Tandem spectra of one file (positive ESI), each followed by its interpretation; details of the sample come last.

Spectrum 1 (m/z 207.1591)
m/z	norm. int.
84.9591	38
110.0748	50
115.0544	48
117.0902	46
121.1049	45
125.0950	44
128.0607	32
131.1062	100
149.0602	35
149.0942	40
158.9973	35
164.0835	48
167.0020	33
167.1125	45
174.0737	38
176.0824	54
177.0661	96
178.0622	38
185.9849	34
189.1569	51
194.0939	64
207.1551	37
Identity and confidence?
Ion formula probably C10H23O4+. This spectrum alone may not be enough to confirm it. Some main peaks are unassigned, so the spectrum may be mixed. Observed at 3.0 min.

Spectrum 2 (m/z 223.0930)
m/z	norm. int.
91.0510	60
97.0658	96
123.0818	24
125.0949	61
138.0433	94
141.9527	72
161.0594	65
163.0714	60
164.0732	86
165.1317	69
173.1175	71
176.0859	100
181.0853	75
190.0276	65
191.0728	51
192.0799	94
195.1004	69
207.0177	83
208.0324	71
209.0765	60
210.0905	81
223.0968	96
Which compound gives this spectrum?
Losses from the precursor: C2H4O2 to 163.0714, C5H8O4 to 91.0510. Low-mass fragments fit 97.0658 C6H9O+. Observed at 3.5 min.

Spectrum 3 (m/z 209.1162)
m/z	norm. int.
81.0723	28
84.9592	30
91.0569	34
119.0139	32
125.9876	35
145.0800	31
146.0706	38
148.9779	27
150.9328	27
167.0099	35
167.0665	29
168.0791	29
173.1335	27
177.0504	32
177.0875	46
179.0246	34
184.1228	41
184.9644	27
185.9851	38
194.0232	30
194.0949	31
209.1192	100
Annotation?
No annotation. Observed at 2.6 min.

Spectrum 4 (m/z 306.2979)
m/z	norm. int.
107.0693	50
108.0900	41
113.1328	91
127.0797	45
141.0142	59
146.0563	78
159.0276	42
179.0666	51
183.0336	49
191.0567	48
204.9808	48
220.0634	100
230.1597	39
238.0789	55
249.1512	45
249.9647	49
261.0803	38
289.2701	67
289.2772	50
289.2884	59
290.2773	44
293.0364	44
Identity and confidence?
Losses from the precursor: NH3 to 289.2701. Low-mass fragments fit 107.0693 C4H11O3+. Observed at 1.0 min.

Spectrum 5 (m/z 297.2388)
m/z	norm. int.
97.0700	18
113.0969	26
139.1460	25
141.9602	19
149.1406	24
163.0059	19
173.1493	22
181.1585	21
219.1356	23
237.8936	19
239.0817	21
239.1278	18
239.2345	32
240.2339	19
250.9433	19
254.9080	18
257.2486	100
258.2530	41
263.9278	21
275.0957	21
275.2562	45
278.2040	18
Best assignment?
Low-mass fragments fit 149.1406 C5H17N4O+. Observed at 1.1 min.

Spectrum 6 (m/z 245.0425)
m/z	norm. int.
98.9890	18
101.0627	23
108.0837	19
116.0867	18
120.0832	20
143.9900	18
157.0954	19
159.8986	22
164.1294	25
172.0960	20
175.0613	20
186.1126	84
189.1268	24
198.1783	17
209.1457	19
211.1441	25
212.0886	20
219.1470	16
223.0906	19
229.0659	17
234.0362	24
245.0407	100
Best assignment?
Ion formula probably C11H10NaO5+. This ion alone may not settle the call. Some main peaks are unassigned, so the spectrum may be mixed. Observed at 3.1 min.

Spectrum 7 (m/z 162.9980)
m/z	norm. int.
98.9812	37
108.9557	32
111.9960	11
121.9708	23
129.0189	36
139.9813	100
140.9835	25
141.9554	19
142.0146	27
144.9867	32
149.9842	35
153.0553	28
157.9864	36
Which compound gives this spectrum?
Losses from the precursor: H2O to 144.9867, CH2O2 + H2O to 98.9812. Observed at 2.2 min.

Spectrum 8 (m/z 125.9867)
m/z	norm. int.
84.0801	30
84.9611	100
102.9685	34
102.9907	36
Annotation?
Reads as inorganic or metal-containing ion. A better scan would help confirm this. Estimated probability 0.51. Observed at 1.1 min.

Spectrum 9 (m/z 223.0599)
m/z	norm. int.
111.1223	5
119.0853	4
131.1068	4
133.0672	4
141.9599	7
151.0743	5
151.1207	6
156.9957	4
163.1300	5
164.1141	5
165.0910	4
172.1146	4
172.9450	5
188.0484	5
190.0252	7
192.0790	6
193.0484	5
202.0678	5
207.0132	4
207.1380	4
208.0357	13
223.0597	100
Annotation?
Ion formula probably C11H11O5+. Observed at 3.0 min.

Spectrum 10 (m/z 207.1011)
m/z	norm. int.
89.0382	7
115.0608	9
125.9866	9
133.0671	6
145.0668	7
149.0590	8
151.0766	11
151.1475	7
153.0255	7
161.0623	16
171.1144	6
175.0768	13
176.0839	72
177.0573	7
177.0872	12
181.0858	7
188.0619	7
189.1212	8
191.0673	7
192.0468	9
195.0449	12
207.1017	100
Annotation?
Likely formula C12H14O3 ([M+H]+, ion C12H15O3+). Observed at 3.5 min.

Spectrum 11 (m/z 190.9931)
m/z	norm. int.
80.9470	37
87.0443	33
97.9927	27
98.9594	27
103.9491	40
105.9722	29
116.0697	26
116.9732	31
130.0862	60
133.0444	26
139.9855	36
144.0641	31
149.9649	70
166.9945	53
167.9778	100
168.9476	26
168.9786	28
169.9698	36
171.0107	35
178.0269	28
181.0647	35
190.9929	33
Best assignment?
No confident match or formula. Observed at 2.6 min.

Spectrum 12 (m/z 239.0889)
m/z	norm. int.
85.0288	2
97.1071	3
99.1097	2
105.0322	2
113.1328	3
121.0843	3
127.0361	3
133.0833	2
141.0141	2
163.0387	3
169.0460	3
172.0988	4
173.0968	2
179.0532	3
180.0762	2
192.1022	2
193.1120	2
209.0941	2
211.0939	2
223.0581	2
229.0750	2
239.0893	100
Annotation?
Losses from the precursor: CO to 211.0939. Low-mass fragments fit 85.0288 C4H5O2+. Observed at 3.0 min.

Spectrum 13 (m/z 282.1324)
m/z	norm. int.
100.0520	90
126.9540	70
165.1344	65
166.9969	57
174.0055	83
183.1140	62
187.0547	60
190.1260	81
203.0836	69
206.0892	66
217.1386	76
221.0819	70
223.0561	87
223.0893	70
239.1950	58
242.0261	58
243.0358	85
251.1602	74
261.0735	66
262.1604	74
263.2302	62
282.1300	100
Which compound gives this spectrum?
Ion formula probably C12H21NNaO5+. This ion alone may not settle the call. Some main peaks are unassigned, so the spectrum may be mixed. Observed at 3.2 min.

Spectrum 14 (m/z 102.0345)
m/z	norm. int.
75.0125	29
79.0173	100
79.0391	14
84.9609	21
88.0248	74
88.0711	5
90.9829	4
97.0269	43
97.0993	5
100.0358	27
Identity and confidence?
Not annotated. Observed at 2.3 min.

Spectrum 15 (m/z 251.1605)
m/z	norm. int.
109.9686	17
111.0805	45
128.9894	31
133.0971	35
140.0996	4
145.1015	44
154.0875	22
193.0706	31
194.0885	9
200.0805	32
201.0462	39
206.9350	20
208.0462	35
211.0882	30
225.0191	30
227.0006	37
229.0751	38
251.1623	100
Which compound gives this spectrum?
Low-mass fragments fit 133.0971 C5H13N2O2+. Observed at 1.6 min.

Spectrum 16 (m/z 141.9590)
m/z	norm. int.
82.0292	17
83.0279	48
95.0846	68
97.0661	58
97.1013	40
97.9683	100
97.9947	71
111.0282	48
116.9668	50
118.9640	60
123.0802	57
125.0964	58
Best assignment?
Losses from the precursor: CO2 to 97.9683. Observed at 2.4 min.

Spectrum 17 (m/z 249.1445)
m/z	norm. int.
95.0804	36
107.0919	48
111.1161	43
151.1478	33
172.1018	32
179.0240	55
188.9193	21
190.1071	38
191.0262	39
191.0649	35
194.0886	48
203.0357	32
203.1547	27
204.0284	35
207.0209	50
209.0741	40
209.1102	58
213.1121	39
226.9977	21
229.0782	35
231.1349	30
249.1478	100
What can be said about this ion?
Low-mass fragments fit 151.1478 C11H19+, 111.1161 C8H15+. Observed at 1.9 min.

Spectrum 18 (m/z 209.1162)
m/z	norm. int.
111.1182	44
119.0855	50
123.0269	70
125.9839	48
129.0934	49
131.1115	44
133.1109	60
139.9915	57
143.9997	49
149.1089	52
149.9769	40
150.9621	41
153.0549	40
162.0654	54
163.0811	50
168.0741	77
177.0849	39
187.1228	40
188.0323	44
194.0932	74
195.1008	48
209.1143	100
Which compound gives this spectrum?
Low-mass fragments fit 119.0855 C9H11+. Observed at 2.0 min.

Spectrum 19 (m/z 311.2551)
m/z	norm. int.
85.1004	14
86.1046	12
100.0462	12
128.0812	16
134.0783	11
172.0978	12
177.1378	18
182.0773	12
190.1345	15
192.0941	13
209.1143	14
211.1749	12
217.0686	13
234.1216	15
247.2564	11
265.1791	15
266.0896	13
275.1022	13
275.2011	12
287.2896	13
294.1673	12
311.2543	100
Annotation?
Low-mass fragments fit 128.0812 C5H10N3O+, 85.1004 C6H13+. Observed at 1.0 min.

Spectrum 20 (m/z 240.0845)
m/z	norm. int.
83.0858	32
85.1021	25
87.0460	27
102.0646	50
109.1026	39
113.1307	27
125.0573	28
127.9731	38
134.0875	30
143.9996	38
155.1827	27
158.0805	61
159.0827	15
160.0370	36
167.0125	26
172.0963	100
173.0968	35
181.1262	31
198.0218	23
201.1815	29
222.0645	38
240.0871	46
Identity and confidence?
Low-mass fragments fit 85.1021 C6H13+, 83.0858 C6H11+. Observed at 2.5 min.

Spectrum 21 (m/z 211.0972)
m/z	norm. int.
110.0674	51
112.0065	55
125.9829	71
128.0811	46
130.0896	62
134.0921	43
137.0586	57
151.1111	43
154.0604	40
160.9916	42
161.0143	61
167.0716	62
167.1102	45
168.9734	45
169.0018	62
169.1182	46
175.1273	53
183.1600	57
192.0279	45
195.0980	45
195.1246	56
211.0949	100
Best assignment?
No annotation. Observed at 2.9 min.

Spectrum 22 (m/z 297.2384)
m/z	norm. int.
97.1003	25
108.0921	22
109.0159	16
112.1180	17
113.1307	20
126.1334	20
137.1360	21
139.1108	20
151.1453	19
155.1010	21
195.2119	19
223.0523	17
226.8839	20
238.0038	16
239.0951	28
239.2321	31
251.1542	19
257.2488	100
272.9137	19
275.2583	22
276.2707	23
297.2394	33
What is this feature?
Low-mass fragments fit 97.1003 C7H13+. Observed at 2.4 min.

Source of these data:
Source: Homo sapiens
MS platform: maXis
Preparation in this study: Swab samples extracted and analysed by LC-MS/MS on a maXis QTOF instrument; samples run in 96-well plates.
Sample metadata: material: skin of right hand
Data set: Amazon skin and environmental samples
Tags: Amazon, skin, environment
